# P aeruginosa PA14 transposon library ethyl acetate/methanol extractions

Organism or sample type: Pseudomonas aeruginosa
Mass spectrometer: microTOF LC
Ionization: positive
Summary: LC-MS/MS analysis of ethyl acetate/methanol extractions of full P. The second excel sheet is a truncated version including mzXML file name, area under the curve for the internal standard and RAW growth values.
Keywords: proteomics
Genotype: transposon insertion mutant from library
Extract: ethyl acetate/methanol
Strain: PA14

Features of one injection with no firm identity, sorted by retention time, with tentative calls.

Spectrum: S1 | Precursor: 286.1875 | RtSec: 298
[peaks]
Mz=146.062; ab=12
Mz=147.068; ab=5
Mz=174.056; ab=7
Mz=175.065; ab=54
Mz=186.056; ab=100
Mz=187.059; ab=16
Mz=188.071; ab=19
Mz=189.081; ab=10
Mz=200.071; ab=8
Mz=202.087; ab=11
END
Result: Probably not a sample metabolite as such: calcium adduct ion, CaC15H29NNa+.

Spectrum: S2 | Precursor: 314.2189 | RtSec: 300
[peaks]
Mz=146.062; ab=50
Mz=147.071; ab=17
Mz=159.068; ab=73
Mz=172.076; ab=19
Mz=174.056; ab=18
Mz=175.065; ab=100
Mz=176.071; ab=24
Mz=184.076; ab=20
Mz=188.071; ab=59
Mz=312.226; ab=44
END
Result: Probably not a sample metabolite as such: magnesium adduct ion, MgC16H31N2ONa+.

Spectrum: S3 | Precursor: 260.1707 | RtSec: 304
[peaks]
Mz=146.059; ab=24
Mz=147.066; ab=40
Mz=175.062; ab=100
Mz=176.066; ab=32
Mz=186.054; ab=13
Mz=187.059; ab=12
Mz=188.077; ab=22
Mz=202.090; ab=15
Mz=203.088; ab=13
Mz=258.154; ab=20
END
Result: Probably not a sample metabolite as such: calcium adduct ion, CaC15H26N+. A better scan would help confirm this.

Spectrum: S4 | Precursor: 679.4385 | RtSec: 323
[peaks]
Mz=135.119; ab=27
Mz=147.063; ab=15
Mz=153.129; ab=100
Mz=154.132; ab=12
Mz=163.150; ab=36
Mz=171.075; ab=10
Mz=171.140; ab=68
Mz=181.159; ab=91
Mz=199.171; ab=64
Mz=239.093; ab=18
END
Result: [M+H]+ of C34H62O13; a weak lead is CCCCCCCCCC(CC(=O)O)OC(=O)CC(CCCCCCC)OC1OC(C)C(O)C(O)C1OC1OC(C)C(O)C(O)C1O or something close to it.
Peak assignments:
239.093 C12H15O5+
199.171 C12H23O2+
181.159 C12H21O+
153.129 C10H17O+
147.063 C6H11O4+
Ranked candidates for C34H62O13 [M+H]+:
CCCCCCCCCC(CC(=O)O)OC(=O)CC(CCCCCCC)OC1OC(C)C(O)C(O)C1OC1OC(C)C(O)C(O)C1O (0.16)
CCCCCCCCCC(CC(=O)OC(CCCCCCC)CC(=O)O)OC1OC(C)C(O)C(O)C1OC1OC(C)C(O)C(O)C1O (0.14)
CCCCCCCCCC(CC(=O)O)OC(=O)CC(CCCCCCC)OC1OC(C)C(O)C(OC2OC(C)C(O)C(O)C2O)C1O (0.04)
not listed (0.66)

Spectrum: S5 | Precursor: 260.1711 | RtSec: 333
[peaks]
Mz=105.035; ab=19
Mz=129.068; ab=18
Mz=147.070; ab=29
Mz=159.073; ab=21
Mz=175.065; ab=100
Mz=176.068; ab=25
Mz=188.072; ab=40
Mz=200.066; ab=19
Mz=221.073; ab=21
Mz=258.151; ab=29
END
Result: Probably not a sample metabolite as such: calcium adduct ion, CaC15H26N+. A better scan would help confirm this.

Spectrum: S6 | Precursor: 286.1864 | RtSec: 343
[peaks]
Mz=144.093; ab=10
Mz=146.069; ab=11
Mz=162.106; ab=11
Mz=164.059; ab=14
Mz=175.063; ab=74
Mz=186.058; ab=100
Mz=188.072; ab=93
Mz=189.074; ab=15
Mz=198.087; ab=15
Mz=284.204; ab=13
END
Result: Probably not a sample metabolite as such: calcium adduct ion, CaC17H28N+. A better scan would help confirm this.

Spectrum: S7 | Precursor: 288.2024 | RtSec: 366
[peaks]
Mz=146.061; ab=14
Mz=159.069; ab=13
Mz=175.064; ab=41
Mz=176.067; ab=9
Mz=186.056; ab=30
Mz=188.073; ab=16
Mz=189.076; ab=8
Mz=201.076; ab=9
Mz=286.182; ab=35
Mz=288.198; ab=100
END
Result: Probably not a sample metabolite as such: magnesium adduct ion, MgC14H29N2ONa+.

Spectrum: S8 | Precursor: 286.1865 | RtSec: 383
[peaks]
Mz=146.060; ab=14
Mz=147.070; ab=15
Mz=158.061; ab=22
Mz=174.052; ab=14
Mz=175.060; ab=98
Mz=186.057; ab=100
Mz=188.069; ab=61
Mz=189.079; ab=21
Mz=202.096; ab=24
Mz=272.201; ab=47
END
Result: Probably not a sample metabolite as such: calcium adduct ion, CaC17H28N+. A better scan would help confirm this.

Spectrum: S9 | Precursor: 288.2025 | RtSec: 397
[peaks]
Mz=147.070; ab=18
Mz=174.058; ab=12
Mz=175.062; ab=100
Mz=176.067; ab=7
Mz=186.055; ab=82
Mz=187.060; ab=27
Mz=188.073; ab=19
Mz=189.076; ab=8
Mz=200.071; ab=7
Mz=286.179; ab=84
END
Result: Probably not a sample metabolite as such: calcium adduct ion, CaC17H30N+.

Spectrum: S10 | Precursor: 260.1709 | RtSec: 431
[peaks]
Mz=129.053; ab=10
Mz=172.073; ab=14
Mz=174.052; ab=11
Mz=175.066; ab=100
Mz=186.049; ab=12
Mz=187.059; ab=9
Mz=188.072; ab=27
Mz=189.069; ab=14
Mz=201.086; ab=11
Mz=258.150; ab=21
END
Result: Probably not a sample metabolite as such: calcium adduct ion, CaC15H26N+. A better scan would help confirm this.

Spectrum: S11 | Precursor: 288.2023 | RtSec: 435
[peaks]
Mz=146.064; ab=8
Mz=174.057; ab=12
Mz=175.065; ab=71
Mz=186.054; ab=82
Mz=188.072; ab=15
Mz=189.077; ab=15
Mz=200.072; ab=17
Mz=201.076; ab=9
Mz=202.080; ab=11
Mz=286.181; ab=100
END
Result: Probably not a sample metabolite as such: calcium adduct ion, CaC17H30N+.
